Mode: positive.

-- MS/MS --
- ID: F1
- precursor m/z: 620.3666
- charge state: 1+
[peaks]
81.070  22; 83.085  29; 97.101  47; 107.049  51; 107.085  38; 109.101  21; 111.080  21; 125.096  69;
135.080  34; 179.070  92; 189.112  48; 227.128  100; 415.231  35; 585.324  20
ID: Tentative composition C30H54NO12+. Eluted at 5.3 min.
Peaks: 585.324 = C30H49O11+ | 415.231 = C21H35O8+ | 227.128 = C12H19O4+ | 189.112 = C9H17O4+ | 179.070 = C10H11O3+ | 135.080 = C9H11O+ | 125.096 = C8H13O+ | 111.080 = C7H11O+ | 109.101 = C8H13+ | 107.085 = C8H11+ | 107.049 = C7H7O+ | 97.101 = C7H13+ | 83.085 = C6H11+ | 81.070 = C6H9+

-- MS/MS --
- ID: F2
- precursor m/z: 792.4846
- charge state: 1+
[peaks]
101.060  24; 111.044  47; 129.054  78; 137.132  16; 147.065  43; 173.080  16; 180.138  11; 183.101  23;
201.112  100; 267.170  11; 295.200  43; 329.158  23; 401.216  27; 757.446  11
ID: Losses from the precursor: H2O + NH3 to 757.446. Low-mass fragments fit 137.132 C10H17+, 129.054 C6H9O3+, 111.044 C6H7O2+, 101.060 C5H9O2+. Eluted at 5.3 min.

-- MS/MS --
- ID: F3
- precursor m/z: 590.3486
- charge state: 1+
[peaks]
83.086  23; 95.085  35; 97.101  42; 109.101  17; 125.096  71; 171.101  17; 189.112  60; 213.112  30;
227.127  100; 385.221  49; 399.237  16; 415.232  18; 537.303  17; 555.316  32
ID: Low-mass fragments fit 171.101 C9H15O3+, 125.096 C8H13O+, 109.101 C8H13+, 97.101 C7H13+, 95.085 C7H11+, 83.086 C6H11+. Eluted at 5.4 min.

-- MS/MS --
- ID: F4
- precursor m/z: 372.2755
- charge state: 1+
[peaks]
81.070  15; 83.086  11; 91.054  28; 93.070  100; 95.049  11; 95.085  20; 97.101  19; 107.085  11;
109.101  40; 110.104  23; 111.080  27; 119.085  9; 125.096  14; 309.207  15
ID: Tentative composition C20H38NO5+. This scan alone may not settle the call. Estimated probability 0.66. Eluted at 5.4 min.
Peaks: 125.096 = C8H13O+ | 119.085 = C9H11+ | 111.080 = C7H11O+ | 109.101 = C8H13+ | 107.085 = C8H11+ | 97.101 = C7H13+ | 95.085 = C7H11+ | 95.049 = C6H7O+ | 93.070 = C7H9+ | 91.054 = C7H7+ | 83.086 = C6H11+ | 81.070 = C6H9+

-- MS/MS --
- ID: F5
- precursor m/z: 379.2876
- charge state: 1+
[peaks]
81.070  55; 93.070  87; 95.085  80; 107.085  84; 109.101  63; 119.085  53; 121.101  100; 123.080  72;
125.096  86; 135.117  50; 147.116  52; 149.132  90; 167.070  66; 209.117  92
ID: Low-mass fragments fit 149.132 C11H17+, 147.116 C11H15+, 135.117 C10H15+, 125.096 C8H13O+, 123.080 C8H11O+, 121.101 C9H13+, 119.085 C9H11+, 109.101 C8H13+, 107.085 C8H11+, 95.085 C7H11+, 93.070 C7H9+, 81.070 C6H9+. Eluted at 5.4 min.

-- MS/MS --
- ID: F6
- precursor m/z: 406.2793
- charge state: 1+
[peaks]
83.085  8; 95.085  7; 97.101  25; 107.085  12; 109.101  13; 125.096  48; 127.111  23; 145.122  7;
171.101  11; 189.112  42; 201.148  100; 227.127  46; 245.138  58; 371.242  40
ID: Tentative composition C20H40NO7+. Eluted at 5.5 min.
Peaks: 371.242 = C20H35O6+ | 245.138 = C12H21O5+ | 201.148 = C11H21O3+ | 189.112 = C9H17O4+ | 171.101 = C9H15O3+ | 145.122 = C8H17O2+ | 127.111 = C8H15O+ | 125.096 = C8H13O+ | 109.101 = C8H13+ | 107.085 = C8H11+ | 97.101 = C7H13+ | 95.085 = C7H11+ | 83.085 = C6H11+

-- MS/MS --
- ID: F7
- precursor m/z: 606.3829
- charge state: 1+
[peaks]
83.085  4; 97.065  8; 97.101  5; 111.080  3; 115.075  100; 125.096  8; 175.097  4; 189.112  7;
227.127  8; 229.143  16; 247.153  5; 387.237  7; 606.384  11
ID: C30H56NO11+; most likely C30H52O11 as [M+NH4]+. No structure assigned. Estimated probability 0.81. Eluted at 5.5 min.
Candidates for C30H52O11 [M+NH4]+, with the chance of each: 0.15 O=C(O)CCCCCOC(=O)CCCCCOC(=O)CCCCCOC(=O)CCCCCOC(=O)CCCCCO (in silico) | 0.85 none of these
Peaks: 606.384 = C30H56NO11+ precursor | 387.237 = C20H35O7+ | 247.153 = C12H23O5+ | 229.143 = C12H21O4+ | 227.127 = C12H19O4+ | 189.112 = C9H17O4+ | 125.096 = C8H13O+ | 115.075 = C6H11O2+ | 97.101 = C7H13+ | 97.065 = C6H9O+

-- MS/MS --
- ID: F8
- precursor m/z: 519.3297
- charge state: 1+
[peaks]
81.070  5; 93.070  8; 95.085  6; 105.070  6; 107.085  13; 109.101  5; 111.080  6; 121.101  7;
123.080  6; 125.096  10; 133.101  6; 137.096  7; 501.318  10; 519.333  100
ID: Tentative composition C30H47O7+. Estimated probability 0.63. Eluted at 5.5 min.
Candidates for C30H46O7 [M+H]+, with the chance of each: 0.32 Cucurbitacin F, CC(C)(O)C=CC(=O)C(C)(O)C1C(O)CC2(C)C3CC=C4C(CC(O)C(O)C4(C)C)C3(C)C(=O)CC12C | 0.68 none of these
Peaks: 519.333 = C30H47O7+ precursor | 137.096 = C9H13O+ | 133.101 = C10H13+ | 125.096 = C8H13O+ | 123.080 = C8H11O+ | 121.101 = C9H13+ | 111.080 = C7H11O+ | 109.101 = C8H13+ | 107.085 = C8H11+ | 105.070 = C8H9+ | 95.085 = C7H11+ | 93.070 = C7H9+ | 81.070 = C6H9+

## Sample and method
Study organism: Homo sapiens
Mass spectrometer: Q Exactive
Material: surface swab
Extract: ethanol
Setting: house
Project: Homechem LCMS data
